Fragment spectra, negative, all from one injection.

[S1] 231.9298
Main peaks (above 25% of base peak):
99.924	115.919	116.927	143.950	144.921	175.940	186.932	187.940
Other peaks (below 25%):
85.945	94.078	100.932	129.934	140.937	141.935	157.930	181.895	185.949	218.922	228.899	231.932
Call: Reads as inorganic or metal-containing ion. Retention time: 661 s. CE 25.

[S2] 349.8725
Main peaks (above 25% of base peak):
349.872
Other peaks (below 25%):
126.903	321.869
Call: Reads as inorganic or metal-containing ion. This scan alone may not settle the call. Retention time: 661 s. CE 25.

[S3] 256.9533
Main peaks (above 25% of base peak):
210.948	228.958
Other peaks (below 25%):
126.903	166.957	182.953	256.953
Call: Reads as inorganic or metal-containing ion. Retention time: 662 s. CE 25.

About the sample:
Source: Mus musculus
Instrument: Thermo Q Exactive Plus Orbitrap
Preparation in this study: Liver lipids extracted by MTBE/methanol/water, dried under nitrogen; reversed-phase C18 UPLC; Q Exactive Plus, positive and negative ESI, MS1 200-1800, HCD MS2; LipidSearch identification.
Sample metadata: material: liver; treatment: high-fat diet; method: negative mode, reversed phase C18; genotype: wild type; time: 16 weeks
Data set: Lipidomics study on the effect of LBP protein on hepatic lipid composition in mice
